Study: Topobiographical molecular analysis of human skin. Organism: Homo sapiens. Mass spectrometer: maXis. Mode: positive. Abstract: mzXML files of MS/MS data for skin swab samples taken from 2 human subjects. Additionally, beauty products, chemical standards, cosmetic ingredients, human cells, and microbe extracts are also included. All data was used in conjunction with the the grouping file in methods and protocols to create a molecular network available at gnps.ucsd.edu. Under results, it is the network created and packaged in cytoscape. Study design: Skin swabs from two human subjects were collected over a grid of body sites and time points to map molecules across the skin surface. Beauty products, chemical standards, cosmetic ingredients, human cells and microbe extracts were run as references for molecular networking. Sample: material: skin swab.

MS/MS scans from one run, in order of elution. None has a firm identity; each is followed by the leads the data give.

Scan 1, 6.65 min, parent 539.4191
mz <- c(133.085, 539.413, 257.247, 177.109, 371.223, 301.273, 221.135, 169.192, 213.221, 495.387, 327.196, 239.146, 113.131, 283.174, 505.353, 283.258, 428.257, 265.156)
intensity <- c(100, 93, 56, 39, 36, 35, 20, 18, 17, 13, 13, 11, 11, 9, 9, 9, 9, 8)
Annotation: Ion C28H59O9+, likely [M+H]+ of C28H58O9; structure open. A better scan would help confirm this.
Annotated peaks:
  539.413 precursor
  495.387 C26H55O8+ (C2H4O lost)
  371.223 C16H35O9+
  327.196 C14H31O8+
  301.273 C18H37O3+
  283.258 C18H35O2+
  283.174 C12H27O7+
  257.247 C16H33O2+
  239.146 C10H23O6+
  221.135 C10H21O5+
  213.221 C14H29O+
  177.109 C8H17O4+
  169.192 C12H25+
  133.085 C6H13O3+
  113.131 C8H17+
Candidates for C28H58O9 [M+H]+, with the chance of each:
  Octaethylene glycol monododecyl ether, CCCCCCCCCCCCOCCOCCOCCOCCOCCOCCOCCOCCO: 0.35
  something else: 0.65

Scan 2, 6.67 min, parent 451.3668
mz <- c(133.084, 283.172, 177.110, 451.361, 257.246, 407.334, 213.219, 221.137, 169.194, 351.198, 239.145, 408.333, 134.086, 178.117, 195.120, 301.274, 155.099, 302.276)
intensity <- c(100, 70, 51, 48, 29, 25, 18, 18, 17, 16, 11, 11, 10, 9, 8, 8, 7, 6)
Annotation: [M+H]+ of C24H50O7; a weak lead is Hexaethylene glycol monododecyl ether, CCCCCCCCCCCCOCCOCCOCCOCCOCCOCCO or something close to it. Class: Organooxygen compounds.
Annotated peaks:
  451.361 precursor
  407.334 C22H47O6+ (C2H4O lost)
  301.274 C18H37O3+
  283.172 C12H27O7+
  257.246 C16H33O2+
  239.145 C10H23O6+
  213.219 C14H29O+
  195.120 C8H19O5+
  169.194 C12H25+
Candidates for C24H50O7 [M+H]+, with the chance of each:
  Hexaethylene glycol monododecyl ether, CCCCCCCCCCCCOCCOCCOCCOCCOCCOCCO: 0.34
  something else: 0.66

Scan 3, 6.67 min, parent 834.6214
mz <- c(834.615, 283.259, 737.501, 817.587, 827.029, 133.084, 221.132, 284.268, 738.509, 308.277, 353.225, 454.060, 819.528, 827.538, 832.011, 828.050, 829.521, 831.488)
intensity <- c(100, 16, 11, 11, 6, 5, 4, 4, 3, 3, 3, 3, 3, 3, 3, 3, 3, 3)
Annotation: Best ion formula, uncertain: C41H88NO15+. A better scan would help confirm this.

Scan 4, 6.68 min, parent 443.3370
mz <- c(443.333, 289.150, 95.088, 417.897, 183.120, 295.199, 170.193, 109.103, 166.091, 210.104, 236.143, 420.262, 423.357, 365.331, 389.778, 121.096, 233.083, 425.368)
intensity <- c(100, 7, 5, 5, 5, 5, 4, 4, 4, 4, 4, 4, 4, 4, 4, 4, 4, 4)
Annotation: Best ion formula, uncertain: C23H48NaO6+. This ion alone may not settle the call.

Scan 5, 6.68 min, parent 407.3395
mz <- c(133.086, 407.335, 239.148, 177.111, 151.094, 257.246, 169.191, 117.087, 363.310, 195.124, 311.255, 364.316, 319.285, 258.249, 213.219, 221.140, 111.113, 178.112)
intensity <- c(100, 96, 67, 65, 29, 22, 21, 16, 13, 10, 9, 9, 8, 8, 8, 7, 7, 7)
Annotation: [M+H]+ of C22H46O6; a weak lead is Laureth-5, CCCCCCCCCCCCOCCOCCOCCOCCOCCO or something close to it.
Annotated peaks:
  407.335 precursor
  363.310 C20H43O5+ (C2H4O lost)
  319.285 C18H39O4+ (C4H8O2 lost)
  311.255 C19H35O3+ (C3H12O3 lost)
  257.246 C16H33O2+
  239.148 C10H23O6+
  213.219 C14H29O+
  195.124 C8H19O5+
  151.094 C6H15O4+
Candidates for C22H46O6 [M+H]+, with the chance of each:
  Laureth-5, CCCCCCCCCCCCOCCOCCOCCOCCOCCO: 0.51
  CCCCCCC(C)CCCCOCCOCCOCCOCCOCCO: 0.06
  CCCCCCCCC(C)CCOCCOCCOCCOCCOCCO: 0.06
  something else: 0.37

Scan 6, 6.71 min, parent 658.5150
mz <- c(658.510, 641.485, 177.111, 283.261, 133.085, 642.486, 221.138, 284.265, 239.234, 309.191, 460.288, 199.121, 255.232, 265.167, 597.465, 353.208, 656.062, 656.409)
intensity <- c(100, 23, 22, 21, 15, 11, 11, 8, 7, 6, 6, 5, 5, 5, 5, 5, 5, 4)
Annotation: Best ion formula, uncertain: C33H72NO11+. A better scan would help confirm this.
Annotated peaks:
  658.510 precursor
  641.485 C33H69O11+ (NH3 lost)
  309.191 C14H29O7+
  283.261 C18H35O2+
  255.232 C16H31O2+
  239.234 C16H31O+
  221.138 C10H21O5+
  177.111 C8H17O4+
  133.085 C6H13O3+

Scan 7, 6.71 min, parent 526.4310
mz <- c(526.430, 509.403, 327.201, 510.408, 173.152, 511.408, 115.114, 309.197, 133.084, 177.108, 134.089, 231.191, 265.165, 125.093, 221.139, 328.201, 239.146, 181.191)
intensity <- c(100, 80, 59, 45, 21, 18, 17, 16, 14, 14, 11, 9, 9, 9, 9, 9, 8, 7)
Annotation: Ion C27H60NO8+, likely [M+NH4]+ of C27H56O8; structure open. A better scan would help confirm this.
Annotated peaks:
  526.430 precursor
  509.403 C27H57O8+ (NH3 lost)
  327.201 C14H31O8+
  265.165 C12H25O6+
  239.146 C10H23O6+
  173.152 C10H21O2+
Candidates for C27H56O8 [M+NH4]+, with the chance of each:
  CCCCCCCCCCCCCOCCOCCOCCOCCOCCOCCOCCO: 0.18
  CC(C)CCCCCCCCCCOCCOCCOCCOCCOCCOCCOCCO: 0.13
  something else: 0.69

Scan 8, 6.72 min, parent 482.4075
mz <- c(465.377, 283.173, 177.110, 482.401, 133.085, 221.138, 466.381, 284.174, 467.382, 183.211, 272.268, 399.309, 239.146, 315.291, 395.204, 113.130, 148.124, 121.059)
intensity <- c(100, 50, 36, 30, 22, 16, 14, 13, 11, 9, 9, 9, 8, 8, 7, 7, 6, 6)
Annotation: Best ion formula, uncertain: C25H56NO7+. This ion alone may not settle the call.
Annotated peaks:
  482.401 precursor
  465.377 C25H53O7+ (NH3 lost)
  283.173 C12H27O7+
  239.146 C10H23O6+
  183.211 C13H27+

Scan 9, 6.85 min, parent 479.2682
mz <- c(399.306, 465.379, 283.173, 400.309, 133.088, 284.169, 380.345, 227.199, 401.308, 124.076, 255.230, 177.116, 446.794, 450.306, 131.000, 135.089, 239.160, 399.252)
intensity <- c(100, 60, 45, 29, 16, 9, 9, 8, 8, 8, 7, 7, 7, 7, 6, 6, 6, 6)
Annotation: Ion C21H44NaO8S+, likely [M+Na]+ of C21H44O8S; structure open.
Annotated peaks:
  399.306 C21H44NaO5+ (SO3 lost)
  399.252 C20H40NaO4S+ (CH4O4 lost)
  283.173 C12H27O7+
  255.230 C16H31O2+
  239.160 C12H24NaO3+
  227.199 C14H27O2+
Candidates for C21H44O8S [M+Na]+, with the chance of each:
  CCCCCCCCCCCCCOCCOCCOCCOCCOS(=O)(=O)O: 0.53
  something else: 0.47

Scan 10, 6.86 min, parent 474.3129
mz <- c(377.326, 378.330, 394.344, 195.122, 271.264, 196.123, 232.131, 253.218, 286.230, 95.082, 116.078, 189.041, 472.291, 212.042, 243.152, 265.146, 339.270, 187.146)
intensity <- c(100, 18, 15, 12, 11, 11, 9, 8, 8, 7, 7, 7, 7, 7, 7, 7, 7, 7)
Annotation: Best ion formula, uncertain: C21H48NO8S+. A better scan would help confirm this.
Annotated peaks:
  377.326 C21H45O5+ (H3NO3S lost)
  271.264 C17H35O2+
  253.218 C16H29O2+
  232.131 C14H18NO2+
  195.122 C8H19O5+
  187.146 C14H19+
Candidates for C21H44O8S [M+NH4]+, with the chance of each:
  CCCCCCCCCCCCCOCCOCCOCCOCCOS(=O)(=O)O: 0.32
  something else: 0.68

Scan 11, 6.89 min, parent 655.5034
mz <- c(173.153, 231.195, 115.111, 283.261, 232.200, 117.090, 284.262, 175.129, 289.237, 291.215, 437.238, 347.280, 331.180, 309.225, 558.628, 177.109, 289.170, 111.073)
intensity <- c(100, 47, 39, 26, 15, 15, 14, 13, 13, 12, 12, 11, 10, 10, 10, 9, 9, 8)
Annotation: Best ion formula, uncertain: C34H71O11+. A better scan would help confirm this.
Annotated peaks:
  347.280 C19H39O5+
  309.225 C15H33O6+
  291.215 C15H31O5+
  289.237 C16H33O4+
  283.261 C18H35O2+
  231.195 C13H27O3+
  177.109 C8H17O4+
  173.153 C10H21O2+
  117.090 C6H13O2+
  115.111 C7H15O+
Candidates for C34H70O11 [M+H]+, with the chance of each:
  CCCCOC(C)COC(C)COC(C)COC(C)COC(C)COC(C)COC(C)COC(C)COC(C)COC(C)CO: 0.14
  CCCCOCC(C)OCC(C)OCC(C)OCC(C)OCC(C)OCC(C)OCC(C)OCC(C)OCC(C)OCC(C)O (in silico): 0.04
  something else: 0.82

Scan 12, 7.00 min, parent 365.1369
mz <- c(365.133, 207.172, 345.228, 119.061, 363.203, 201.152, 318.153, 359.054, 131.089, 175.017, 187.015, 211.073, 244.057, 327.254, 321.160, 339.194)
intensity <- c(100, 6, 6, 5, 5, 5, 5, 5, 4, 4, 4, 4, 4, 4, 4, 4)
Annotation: The ion is C20H22NaO5+. This ion alone may not settle the call.

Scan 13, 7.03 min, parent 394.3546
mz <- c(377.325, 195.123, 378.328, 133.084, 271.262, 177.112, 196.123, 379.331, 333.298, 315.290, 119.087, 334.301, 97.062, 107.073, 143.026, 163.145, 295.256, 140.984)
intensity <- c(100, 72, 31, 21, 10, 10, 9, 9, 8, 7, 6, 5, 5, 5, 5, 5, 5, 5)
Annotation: Ion C21H48NO5+, likely [M+NH4]+ of C21H44O5; structure open.
Annotated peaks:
  377.325 C21H45O5+ (NH3 lost)
  333.298 C19H41O4+ (C2H7NO lost)
  315.290 C19H39O3+ (C2H9NO2 lost)
  195.123 C8H19O5+
Candidates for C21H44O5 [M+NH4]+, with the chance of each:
  2-[2-[2-(2-tridecoxyethoxy)ethoxy]ethoxy]ethanol, CCCCCCCCCCCCCOCCOCCOCCOCCO: 0.10
  something else: 0.90

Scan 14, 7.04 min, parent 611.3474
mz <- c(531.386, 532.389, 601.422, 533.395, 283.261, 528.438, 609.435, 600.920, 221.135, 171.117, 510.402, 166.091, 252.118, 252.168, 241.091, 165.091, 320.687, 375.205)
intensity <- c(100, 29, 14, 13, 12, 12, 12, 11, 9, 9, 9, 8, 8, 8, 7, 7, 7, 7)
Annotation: Best ion formula, uncertain: C27H56NaO11S+. A better scan would help confirm this.
Annotated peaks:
  531.386 C27H56NaO8+ (SO3 lost)
  283.261 C18H35O2+
  241.091 C8H17O8+
  165.091 C10H13O2+
Candidates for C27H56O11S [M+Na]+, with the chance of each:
  CCCCCCCCCCCCCOCCOCCOCCOCCOCCOCCOCCOS(=O)(=O)O: 0.32
  something else: 0.68

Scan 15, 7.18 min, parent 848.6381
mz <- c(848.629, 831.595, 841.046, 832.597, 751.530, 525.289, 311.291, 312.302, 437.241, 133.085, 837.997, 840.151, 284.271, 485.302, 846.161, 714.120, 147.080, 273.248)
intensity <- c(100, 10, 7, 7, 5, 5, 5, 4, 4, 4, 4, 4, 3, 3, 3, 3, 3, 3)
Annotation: Best ion formula, uncertain: C42H90NO15+. A better scan would help confirm this.

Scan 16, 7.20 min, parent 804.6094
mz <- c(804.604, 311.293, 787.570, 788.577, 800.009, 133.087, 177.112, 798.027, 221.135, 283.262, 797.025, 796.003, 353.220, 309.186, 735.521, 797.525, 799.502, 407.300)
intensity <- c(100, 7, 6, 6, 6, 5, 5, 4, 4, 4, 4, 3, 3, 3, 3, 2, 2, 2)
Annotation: The ion is C40H86NO14+. A better scan would help confirm this.

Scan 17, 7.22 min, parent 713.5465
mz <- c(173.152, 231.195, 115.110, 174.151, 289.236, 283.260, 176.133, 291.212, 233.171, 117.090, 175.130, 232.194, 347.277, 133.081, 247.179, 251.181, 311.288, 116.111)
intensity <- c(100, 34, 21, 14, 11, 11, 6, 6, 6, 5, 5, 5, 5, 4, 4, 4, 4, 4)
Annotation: Ion C37H77O12+, likely [M+H]+ of C37H76O12; structure open. Class: Organooxygen compounds.
Annotated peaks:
  347.277 C19H39O5+
  289.236 C16H33O4+
  283.260 C18H35O2+
  251.181 C12H27O5+
  233.171 C12H25O4+
  231.195 C13H27O3+
  173.152 C10H21O2+
  117.090 C6H13O2+
  115.110 C7H15O+
Candidates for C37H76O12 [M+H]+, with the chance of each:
  CCCCOCC(C)OCC(C)OCC(C)OCC(C)OCC(C)OCC(C)OCC(C)OCC(C)OCC(C)OCC(C)OCC(C)O: 0.21
  CCCCOC(C)COC(C)COC(C)COC(C)COC(C)COC(C)COC(C)COC(C)COC(C)COC(C)COC(C)CO: 0.15
  CCCCOCCCOCCCOCCCOCCCOCCCOCCCOCCCOCCCOCCCOCCCOCCCO: 0.03
  something else: 0.61

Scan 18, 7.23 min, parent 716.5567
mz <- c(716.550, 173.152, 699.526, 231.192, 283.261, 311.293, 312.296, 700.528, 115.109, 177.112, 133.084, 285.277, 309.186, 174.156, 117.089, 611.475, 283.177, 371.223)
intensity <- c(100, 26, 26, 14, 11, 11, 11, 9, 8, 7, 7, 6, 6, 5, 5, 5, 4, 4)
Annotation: Best ion formula, uncertain: C36H78NO12+. A better scan would help confirm this.
Annotated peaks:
  716.550 precursor
  699.526 C36H75O12+ (NH3 lost)
  611.475 C32H67O10+
  311.293 C20H39O2+
  285.277 C18H37O2+
  283.261 C18H35O2+
  231.192 C13H27O3+
  177.112 C8H17O4+
  173.152 C10H21O2+
  133.084 C6H13O3+
  117.089 C6H13O2+
  115.109 C7H15O+
Candidates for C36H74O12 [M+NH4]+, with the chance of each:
  CCCCCCCCCCCCCCOCCOCCOCCOCCOCCOCCOCCOCCOCCOCCOCCO: 0.24
  something else: 0.76

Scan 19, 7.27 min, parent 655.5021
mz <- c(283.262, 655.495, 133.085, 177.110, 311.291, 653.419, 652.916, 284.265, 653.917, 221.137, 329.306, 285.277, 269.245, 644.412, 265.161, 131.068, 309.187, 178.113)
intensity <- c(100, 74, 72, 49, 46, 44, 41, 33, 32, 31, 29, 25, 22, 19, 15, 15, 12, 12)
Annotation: Best ion formula, uncertain: C34H71O11+. A better scan would help confirm this.
Annotated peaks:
  655.495 precursor
  329.306 C20H41O3+
  311.291 C20H39O2+
  309.187 C14H29O7+
  285.277 C18H37O2+
  283.262 C18H35O2+
  269.245 C17H33O2+
  265.161 C12H25O6+
  221.137 C10H21O5+
  177.110 C8H17O4+
  133.085 C6H13O3+
  131.068 C6H11O3+
Candidates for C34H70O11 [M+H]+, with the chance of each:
  CCCCCCCCCCCCCCOCCOCCOCCOCCOCCOCCOCCOCCOCCOCCO: 0.24
  something else: 0.76

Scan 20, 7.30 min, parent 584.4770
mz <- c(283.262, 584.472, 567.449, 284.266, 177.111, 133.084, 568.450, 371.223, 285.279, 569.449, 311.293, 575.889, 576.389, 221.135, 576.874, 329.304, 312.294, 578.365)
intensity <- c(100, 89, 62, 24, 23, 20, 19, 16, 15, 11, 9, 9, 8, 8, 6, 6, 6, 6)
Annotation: Ion C30H66NO9+, likely [M+NH4]+ of C30H62O9; structure open. A better scan would help confirm this.
Annotated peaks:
  584.472 precursor
  567.449 C30H63O9+ (NH3 lost)
  371.223 C16H35O9+
  311.293 C20H39O2+
  285.279 C18H37O2+
  283.262 C18H35O2+
  221.135 C10H21O5+
  177.111 C8H17O4+
  133.084 C6H13O3+
Candidates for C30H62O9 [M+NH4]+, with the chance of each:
  CCCCCCCCCCCCCCOCCOCCOCCOCCOCCOCCOCCOCCO: 0.41
  something else: 0.59

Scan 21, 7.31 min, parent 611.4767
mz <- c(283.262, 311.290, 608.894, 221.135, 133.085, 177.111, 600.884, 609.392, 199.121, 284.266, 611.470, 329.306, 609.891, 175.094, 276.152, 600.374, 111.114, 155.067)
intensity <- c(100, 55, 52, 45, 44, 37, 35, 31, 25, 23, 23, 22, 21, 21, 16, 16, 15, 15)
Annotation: Best ion formula, uncertain: C32H67O10+. A better scan would help confirm this.
Annotated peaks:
  611.470 precursor
  329.306 C20H41O3+
  311.290 C20H39O2+
  283.262 C18H35O2+
  221.135 C10H21O5+
  177.111 C8H17O4+
  175.094 C8H15O4+
  133.085 C6H13O3+
Candidates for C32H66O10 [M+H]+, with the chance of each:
  CCCCCCCCCCCCCCOCCOCCOCCOCCOCCOCCOCCOCCOCCO: 0.26
  CCCCCCCCCCCCOCCCCOCCOCCOCCOCCOCCOCCOCCOCCO: 0.03
  something else: 0.71

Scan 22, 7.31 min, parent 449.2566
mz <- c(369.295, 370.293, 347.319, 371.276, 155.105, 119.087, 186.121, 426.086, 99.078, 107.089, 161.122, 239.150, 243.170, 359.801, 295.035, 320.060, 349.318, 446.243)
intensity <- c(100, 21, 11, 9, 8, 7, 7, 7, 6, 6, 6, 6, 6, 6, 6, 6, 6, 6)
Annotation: Likely 2-[2-(2-tetradecoxyethoxy)ethoxy]ethyl hydrogen sulfate, CCCCCCCCCCCCCCOCCOCCOCCOS(=O)(=O)O or a close isomer (C20H42O7S, [M+Na]+). A better scan would help confirm this.
Annotated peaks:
  371.276 C19H40NaO5+ (CH2O2S lost)
  369.295 C20H42NaO4+ (SO3 lost)
  239.150 C10H23O6+
  119.087 C6H15S+
  99.078 C6H11O+
Candidates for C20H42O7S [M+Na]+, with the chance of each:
  2-[2-(2-tetradecoxyethoxy)ethoxy]ethyl hydrogen sulfate, CCCCCCCCCCCCCCOCCOCCOCCOS(=O)(=O)O: 0.73
  something else: 0.27

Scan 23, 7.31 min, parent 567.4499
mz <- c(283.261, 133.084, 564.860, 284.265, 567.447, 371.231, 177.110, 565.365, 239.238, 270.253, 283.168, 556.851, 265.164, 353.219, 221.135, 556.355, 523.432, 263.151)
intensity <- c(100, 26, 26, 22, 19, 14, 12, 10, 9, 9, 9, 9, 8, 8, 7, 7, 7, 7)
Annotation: Best ion formula, uncertain: C30H63O9+. A better scan would help confirm this.
Annotated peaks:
  567.447 precursor
  353.219 C16H33O8+
  283.261 C18H35O2+
  265.164 C12H25O6+
  263.151 C12H23O6+
  239.238 C16H31O+
  221.135 C10H21O5+
  177.110 C8H17O4+
  133.084 C6H13O3+
Candidates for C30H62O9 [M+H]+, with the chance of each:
  CCCCCCCCCCCCCCOCCOCCOCCOCCOCCOCCOCCOCCO: 0.35
  CC(C)(C)OCCCCCCCCCCCCOCCOCCOCCOCCOCCOCCOCCO: 0.05
  CCCCCCCCCCCCOCC(C)OCC(C)OCCOCCOCCOCCOCCOCCO: 0.03
  something else: 0.57

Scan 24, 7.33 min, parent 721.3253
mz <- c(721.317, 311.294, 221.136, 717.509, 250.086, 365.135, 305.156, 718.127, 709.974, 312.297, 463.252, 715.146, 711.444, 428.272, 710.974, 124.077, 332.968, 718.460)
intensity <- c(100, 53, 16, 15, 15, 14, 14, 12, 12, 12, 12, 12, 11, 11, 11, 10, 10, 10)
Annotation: Best ion formula, uncertain: C38H50NaO12+. A better scan would help confirm this.

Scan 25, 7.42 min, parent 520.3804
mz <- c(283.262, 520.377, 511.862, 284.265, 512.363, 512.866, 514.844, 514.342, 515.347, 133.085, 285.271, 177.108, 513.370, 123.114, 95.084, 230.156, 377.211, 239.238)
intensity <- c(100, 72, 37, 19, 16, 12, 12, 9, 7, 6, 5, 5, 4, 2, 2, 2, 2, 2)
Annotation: Best ion formula, uncertain: C25H55NNaO8+. This ion alone may not settle the call.
Annotated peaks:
  520.377 precursor
  283.262 C18H35O2+
  133.085 C6H13O3+
